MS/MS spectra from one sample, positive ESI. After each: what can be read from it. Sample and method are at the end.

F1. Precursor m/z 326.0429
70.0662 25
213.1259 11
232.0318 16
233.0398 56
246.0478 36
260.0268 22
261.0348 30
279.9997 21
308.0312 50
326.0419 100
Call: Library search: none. No formula scored well. Losses from the precursor: H2O to 308.0312, C2H6O to 279.9997. Observed at 3.3 min.

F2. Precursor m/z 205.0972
55.9346 21
118.0649 30 C8H8N+ loss of C3H5NO2
128.9510 24
132.0809 9 C9H10N+ loss of C2H3NO2
144.0810 17 C10H10N+ loss of CH3NO2
146.0600 76 C9H8NO+ loss of C2H5NO
149.0235 18
163.9403 23
181.9505 24
188.0706 100 C11H10NO2+ loss of NH3
Call: [M+H]+ of C11H12N2O2; a weak lead is Tryptophan, NC(Cc1c[nH]c2ccccc12)C(=O)O or something close to it. This scan alone may not settle the call. (p = 0.60). Observed at 2.7 min.
Ranked candidates for C11H12N2O2 [M+H]+: Tryptophan, NC(Cc1c[nH]c2ccccc12)C(=O)O (47%); other (53%)

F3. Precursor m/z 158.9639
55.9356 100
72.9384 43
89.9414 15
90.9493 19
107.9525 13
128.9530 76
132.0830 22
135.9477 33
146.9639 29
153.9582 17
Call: Likely inorganic or metal-containing ion. (p = 0.80). Observed at 3.2 min.

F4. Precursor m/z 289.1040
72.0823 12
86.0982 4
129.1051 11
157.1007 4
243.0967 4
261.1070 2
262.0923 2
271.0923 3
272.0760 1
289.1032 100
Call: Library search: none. No formula scored well. Losses from the precursor: NH3 to 272.0760, H2O to 271.0923, HCN to 262.0923. Low-mass fragments fit 157.1007 C12H13+. Observed at 3.8 min.

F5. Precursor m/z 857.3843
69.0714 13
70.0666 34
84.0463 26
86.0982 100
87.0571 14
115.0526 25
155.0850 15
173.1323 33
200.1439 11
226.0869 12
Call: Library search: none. No formula scored well. Low-mass fragments fit 173.1323 C13H17+, 155.0850 C12H11+. Observed at 3.9 min.

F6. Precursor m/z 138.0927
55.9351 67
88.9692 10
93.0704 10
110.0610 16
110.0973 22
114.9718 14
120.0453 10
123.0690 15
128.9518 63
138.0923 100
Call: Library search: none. No formula scored well. Losses from the precursor: CO to 110.0973, C2H4 to 110.0610, CH3NO to 93.0704. Observed at 3.1 min.

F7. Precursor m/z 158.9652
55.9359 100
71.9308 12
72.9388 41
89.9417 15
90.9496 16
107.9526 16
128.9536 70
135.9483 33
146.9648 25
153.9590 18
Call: Likely inorganic or metal-containing ion. (p = 0.80). Observed at 3.7 min.

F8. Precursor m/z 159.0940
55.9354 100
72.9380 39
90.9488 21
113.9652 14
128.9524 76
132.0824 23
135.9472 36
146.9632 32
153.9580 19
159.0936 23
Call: Likely inorganic or metal-containing ion. (p = 0.80). Observed at 3.1 min.

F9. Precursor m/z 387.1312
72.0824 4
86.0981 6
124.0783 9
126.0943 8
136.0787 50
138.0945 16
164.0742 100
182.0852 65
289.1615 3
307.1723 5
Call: Best ion formula, uncertain: C18H24KN2O5+. This ion alone may not settle the call. Much of the strong signal is not assigned to this ion. Observed at 3.8 min.

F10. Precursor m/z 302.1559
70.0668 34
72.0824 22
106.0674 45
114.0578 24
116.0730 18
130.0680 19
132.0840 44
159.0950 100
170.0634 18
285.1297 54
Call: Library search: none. No formula scored well. Losses from the precursor: NH3 to 285.1297. Observed at 3.9 min.

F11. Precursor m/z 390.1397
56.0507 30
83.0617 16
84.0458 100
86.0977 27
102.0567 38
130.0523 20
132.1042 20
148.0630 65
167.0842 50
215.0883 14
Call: Best ion formula, uncertain: C16H24NO10+. This ion alone may not settle the call. Observed at 3.3 min.

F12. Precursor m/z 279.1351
70.0653 10 C4H8N+
91.0544 9 C7H7+
116.0707 30 C5H10NO2+
119.0493 8 C8H7O+
136.0758 29 C8H10NO+
149.0236 100 C8H5O3+
173.0524 5
201.0466 35
219.0571 38
279.1353 5 precursor
Call: Likely formula C14H18N2O4 ([M+H]+, ion C14H19N2O4+). (p = 0.84). Observed at 2.9 min.
Ranked candidates for C14H18N2O4 [M+H]+: tyrosyl-proline, NC(Cc1ccc(O)cc1)C(=O)N1CCCC1C(=O)O (26%); other (74%)

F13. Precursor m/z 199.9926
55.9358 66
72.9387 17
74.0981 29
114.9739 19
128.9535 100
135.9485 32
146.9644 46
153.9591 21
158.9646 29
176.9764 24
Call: Likely inorganic or metal-containing ion. (p = 0.80). Observed at 4.2 min.

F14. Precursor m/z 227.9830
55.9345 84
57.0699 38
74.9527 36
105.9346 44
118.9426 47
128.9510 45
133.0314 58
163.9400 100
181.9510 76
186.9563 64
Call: Likely inorganic or metal-containing ion. (p = 0.80). Observed at 2.7 min.

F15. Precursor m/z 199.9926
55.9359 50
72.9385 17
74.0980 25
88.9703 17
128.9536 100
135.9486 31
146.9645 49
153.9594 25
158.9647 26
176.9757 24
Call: Likely inorganic or metal-containing ion. (p = 0.80). Observed at 3.4 min.

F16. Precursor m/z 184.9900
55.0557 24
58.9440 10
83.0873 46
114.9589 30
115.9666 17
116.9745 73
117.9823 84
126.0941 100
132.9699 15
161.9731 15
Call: Likely inorganic or metal-containing ion. (p = 0.80). Observed at 3.7 min.

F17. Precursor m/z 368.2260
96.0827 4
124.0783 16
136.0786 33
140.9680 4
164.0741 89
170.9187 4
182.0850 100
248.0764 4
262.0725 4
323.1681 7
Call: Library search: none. Formula candidates: C20H34NO3S+ (score 0.61, explains 61%). If right, neutral C20H33NO3S, [M+H]+. Assuming C20H34NO3S+: peaks explained: 323.1681 C18H27O3S+, 182.0850 C6H16NO3S+, 164.0741 C6H14NO2S+, 136.0786 C5H14NOS+. Observed at 4.2 min.

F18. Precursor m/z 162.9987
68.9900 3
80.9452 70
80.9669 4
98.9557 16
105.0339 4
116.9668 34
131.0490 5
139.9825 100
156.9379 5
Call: Likely inorganic or metal-containing ion. (p = 0.80). Observed at 2.9 min.

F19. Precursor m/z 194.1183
58.0655 20 C3H8N+
81.1029 7
82.9332 8
107.0495 9 C7H7O+ loss of C4H9NO
120.0808 13 C8H10N+ loss of C3H6O2
135.0442 100 C8H7O2+ loss of C3H9N
141.9709 8
147.9588 7
170.9733 10
194.1176 87 precursor
Call: [M]+ of C11H16NO2; a weak lead is (4-carboxyphenyl)methyl-trimethylazanium, C[N+](C)(C)Cc1ccc(C(=O)O)cc1 or something close to it. (p = 0.52). Observed at 2.8 min.
Ranked candidates for C11H16NO2 [M]+: (4-carboxyphenyl)methyl-trimethylazanium, C[N+](C)(C)Cc1ccc(C(=O)O)cc1 (48%); (3-carboxyphenyl)methyl-trimethylazanium, C[N+](C)(C)Cc1cccc(C(=O)O)c1 (6%); other (46%)

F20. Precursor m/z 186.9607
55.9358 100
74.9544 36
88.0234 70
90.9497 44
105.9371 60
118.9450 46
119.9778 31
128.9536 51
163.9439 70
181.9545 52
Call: Likely inorganic or metal-containing ion. (p = 0.80). Observed at 3.4 min.

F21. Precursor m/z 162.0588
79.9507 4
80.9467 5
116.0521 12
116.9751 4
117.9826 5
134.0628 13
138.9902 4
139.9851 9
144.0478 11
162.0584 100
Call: Likely formula C6H11NO2S ([M+H]+, ion C6H12NO2S+). Observed at 3.5 min.

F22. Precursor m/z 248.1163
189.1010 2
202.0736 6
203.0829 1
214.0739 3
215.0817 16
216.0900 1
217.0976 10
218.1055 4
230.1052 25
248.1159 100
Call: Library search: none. No formula scored well. Losses from the precursor: H2O to 230.1052, CH2O to 218.1055, C2H6O to 202.0736. Observed at 3.0 min.

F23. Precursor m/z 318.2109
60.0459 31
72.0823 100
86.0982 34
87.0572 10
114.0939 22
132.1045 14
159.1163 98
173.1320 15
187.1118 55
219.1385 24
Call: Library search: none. No formula scored well. Observed at 3.8 min.

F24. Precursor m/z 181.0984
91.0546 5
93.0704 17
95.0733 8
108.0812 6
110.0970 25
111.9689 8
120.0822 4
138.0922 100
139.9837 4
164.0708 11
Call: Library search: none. No formula scored well. Losses from the precursor: NH3 to 164.0708, HNCO to 138.0922. Low-mass fragments fit 108.0812 C7H10N+, 93.0704 C7H9+. Observed at 3.0 min.

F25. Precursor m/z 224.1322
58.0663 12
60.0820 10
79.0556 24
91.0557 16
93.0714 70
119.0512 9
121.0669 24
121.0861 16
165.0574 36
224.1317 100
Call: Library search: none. No formula scored well. Low-mass fragments fit 121.0861 C5H13O3+. Observed at 3.2 min.

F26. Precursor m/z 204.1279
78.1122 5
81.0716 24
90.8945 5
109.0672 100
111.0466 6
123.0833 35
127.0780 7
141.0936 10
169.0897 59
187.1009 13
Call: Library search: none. No formula scored well. Losses from the precursor: NH3 to 187.1009, H2O + NH3 to 169.0897. Observed at 3.8 min.

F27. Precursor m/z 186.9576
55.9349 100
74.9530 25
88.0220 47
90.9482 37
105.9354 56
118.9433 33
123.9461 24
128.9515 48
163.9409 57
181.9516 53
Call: Likely inorganic or metal-containing ion. (p = 0.80). Observed at 3.0 min.

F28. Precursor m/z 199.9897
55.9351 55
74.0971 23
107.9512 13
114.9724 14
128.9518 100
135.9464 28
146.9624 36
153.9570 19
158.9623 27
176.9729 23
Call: Likely inorganic or metal-containing ion. (p = 0.80). Observed at 3.0 min.

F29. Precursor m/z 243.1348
84.0445 84 C4H6NO+
86.0965 100 C5H12N+
113.0600 8 C6H9O2+
114.9917 7
129.0663 7 C5H9N2O2+
132.1024 37 C6H14NO2+
197.1286 48 C10H17N2O2+ loss of CH2O2
219.8706 7
225.1236 11 C11H17N2O3+ loss of H2O
243.1348 15 precursor
Call: Likely formula C11H18N2O4 ([M+H]+, ion C11H19N2O4+). Class: Carboxylic acids and derivatives. (p = 0.82). Observed at 2.9 min.
Ranked candidates for C11H18N2O4 [M+H]+: 3-(5-butan-2-yl-3,6-dioxopiperazin-2-yl)propanoic acid, CCC(C)C1NC(=O)C(CCC(=O)O)NC1=O (6%); PyroglutamylIsoleucine, CCC(C)C(NC(=O)C1CCC(=O)N1)C(=O)O (6%); Pyroglutamylleucine, CC(C)CC(NC(=O)C1CCC(=O)N1)C(=O)O (5%); other (83%)

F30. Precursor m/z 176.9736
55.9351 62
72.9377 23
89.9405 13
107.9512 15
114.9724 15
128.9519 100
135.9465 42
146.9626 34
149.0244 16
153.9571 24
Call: Likely inorganic or metal-containing ion. (p = 0.80). Observed at 3.1 min.

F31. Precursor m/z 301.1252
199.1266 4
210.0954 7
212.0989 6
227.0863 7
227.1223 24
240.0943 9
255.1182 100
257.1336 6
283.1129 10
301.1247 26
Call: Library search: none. Formula candidates: C9H21N2O9+ (score 0.28, explains 44%). Observed at 4.1 min.

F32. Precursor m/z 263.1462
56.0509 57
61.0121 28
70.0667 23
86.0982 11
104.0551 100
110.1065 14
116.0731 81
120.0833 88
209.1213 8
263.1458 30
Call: Best ion formula, uncertain: C8H19N6O4+. This spectrum alone may not be enough to confirm it. Much of the strong signal is not assigned to this ion. Observed at 3.6 min.

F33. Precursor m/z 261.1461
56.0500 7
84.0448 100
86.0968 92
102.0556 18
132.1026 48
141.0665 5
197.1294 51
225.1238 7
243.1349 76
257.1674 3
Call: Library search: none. No formula scored well. Losses from the precursor: H2O to 243.1349, CH2O2 + H2O to 197.1294, C5H7NO3 to 132.1026. Low-mass fragments fit 86.0968 C5H12N+, 84.0448 C4H6NO+, 56.0500 C3H6N+. Observed at 3.0 min.

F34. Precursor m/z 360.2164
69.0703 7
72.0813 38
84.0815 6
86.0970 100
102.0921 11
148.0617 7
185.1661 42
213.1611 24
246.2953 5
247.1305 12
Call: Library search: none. No formula scored well. Low-mass fragments fit 148.0617 C6H6N5+, 72.0813 C4H10N+, 69.0703 C5H9+. Observed at 3.0 min.

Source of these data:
Sample origin: Mus musculus
Instrument: Q Exactive
Title: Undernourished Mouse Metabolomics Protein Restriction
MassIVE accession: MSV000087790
